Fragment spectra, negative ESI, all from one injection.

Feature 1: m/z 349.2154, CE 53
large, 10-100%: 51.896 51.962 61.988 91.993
Tentative composition C18H34ClO4-. Another ion of the same compound would help confirm this. Much of the strong signal is not assigned to this ion. Elutes at 1.1 min.

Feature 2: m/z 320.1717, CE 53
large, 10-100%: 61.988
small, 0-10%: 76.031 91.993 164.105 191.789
Tentative composition C14H26NO7-. Confidence 0.72. Elutes at 1.2 min.

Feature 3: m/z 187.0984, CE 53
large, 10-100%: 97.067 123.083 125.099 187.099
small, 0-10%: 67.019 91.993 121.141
Precursor loses CH2O2 + H2O to 123.083. By mass alone: 67.019 C4H3O-. No formula scored well. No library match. Elutes at 1.4 min.

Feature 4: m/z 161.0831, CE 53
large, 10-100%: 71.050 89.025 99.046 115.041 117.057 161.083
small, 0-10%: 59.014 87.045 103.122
Precursor loses C2H6O to 115.041. By mass alone: 71.050 C4H7O-, 59.014 C2H3O2-. No formula scored well. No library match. Elutes at 1.4 min.

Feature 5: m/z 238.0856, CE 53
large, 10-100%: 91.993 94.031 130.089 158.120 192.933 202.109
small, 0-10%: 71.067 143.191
Precursor loses HCl to 202.109, HPO3 to 158.120. No formula scored well. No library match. Elutes at 1.4 min.

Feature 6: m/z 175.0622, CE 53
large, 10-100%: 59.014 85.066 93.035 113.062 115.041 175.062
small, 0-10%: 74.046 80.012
Precursor loses C2H4O2 to 115.041. By mass alone: 85.066 C5H9O-, 59.014 C2H3O2-. No formula scored well. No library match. Elutes at 1.6 min.

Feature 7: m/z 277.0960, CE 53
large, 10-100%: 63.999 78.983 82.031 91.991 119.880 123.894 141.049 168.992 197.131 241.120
Composition C11H18ClN2O4-; not identified further. Another ion of the same compound would help confirm this. The spectrum may be mixed. Elutes at 1.9 min.

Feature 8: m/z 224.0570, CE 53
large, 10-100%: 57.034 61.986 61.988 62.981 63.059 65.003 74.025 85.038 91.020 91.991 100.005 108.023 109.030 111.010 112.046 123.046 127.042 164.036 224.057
Precursor loses C2H4O2 to 164.036. By mass alone: 74.025 C2H4NO2-, 57.034 C3H5O-. No formula scored well. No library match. Elutes at 2.2 min.

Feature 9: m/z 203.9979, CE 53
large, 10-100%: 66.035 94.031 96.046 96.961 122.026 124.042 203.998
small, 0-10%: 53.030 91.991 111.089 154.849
Precursor loses SO3 to 124.042. By mass alone: 66.035 C4H4N-. No formula scored well. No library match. Elutes at 2.2 min.

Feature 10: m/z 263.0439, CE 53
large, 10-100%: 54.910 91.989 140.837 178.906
Tentative composition C9H12ClN2O5-. Much of the strong signal is not assigned to this ion. Elutes at 2.5 min.

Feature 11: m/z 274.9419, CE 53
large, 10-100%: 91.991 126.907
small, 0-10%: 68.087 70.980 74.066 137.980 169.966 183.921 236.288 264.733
Likely inorganic or metal-containing ion. Confidence 0.65. Elutes at 3.0 min.

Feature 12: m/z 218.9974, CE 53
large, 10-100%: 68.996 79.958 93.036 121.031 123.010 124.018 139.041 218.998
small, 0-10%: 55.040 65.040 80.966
C7H7O6S-; most likely C7H8O6S as [M-H]-. No structure assigned. Elutes at 3.4 min.

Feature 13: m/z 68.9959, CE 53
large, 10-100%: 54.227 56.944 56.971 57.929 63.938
Likely inorganic or metal-containing ion. Confidence 0.65. Elutes at 3.8 min.

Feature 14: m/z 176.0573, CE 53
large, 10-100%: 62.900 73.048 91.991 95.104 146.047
Precursor loses CH2O to 146.047. By mass alone: 146.047 C6H4N5-. No formula scored well. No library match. Elutes at 4.1 min.

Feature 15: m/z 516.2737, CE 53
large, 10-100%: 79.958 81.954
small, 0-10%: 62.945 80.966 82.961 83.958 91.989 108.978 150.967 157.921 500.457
Tentative composition C26H43O8S-. What was isolated is the M+1 isotope of that ion. The spectrum may be mixed. Elutes at 5.9 min.

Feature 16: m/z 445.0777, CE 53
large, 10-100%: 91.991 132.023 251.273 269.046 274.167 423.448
C21H17O11-; most likely C21H18O11 as [M-H]-. No structure assigned. Confidence 0.89. Elutes at 6.7 min.
Assigned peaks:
m/z 269.046 C15H9O5- (loss of C6H8O6)
Structure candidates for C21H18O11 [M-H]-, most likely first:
O=C(O)C1OC(Oc2ccc(-c3coc4cc(O)cc(O)c4c3=O)cc2)C(O)C(O)C1O: 0.28
O=C(O)C1OC(Oc2cc(O)c3c(=O)c(-c4ccc(O)cc4)coc3c2)C(O)C(O)C1O: 0.05
baicalin, O=C(O)C1OC(Oc2cc3oc(-c4ccccc4)cc(=O)c3c(O)c2O)C(O)C(O)C1O: 0.04
other: 0.63

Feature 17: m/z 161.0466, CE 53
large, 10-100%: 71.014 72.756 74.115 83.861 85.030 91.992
C6H9O5-; most likely C6H10O5 as [M-H]-. No structure assigned. Elutes at 8.5 min.

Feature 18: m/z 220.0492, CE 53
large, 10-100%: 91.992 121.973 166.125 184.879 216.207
Tentative composition C6H11N3O4P-. Confidence 0.77. Elutes at 8.9 min.

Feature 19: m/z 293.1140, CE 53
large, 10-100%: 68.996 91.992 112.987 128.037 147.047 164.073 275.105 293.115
Tentative composition C14H17N2O5-. Much of the strong signal is not assigned to this ion. Elutes at 9.8 min.

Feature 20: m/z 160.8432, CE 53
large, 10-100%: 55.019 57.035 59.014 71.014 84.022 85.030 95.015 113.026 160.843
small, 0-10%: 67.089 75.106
No formula scored well. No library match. The spectrum may be mixed. Elutes at 10.0 min.

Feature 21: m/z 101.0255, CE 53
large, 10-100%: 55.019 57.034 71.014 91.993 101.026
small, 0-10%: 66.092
Precursor loses CH2O to 71.014. By mass alone: 71.014 C3H3O2-, 57.034 C3H5O-, 55.019 C3H3O-. No formula scored well. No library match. Elutes at 10.2 min.

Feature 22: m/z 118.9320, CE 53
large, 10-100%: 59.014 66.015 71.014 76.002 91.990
No formula scored well. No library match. The spectrum may be mixed. Elutes at 10.6 min.

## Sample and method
Species: Mus musculus
Mass spectrometer: Thermo Q Exactive Orbitrap
Study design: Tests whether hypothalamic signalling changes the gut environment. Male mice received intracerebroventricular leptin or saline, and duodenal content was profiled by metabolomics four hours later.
Sample: material: duodenum intestinal content; time: 4 h after injection; treatment: vehicle (saline); chromatography: HILIC; Merck SeQuant ZIC-HILIC (150 x 2.1 mm, 5 µm); treatment group: Vehicle
Dataset: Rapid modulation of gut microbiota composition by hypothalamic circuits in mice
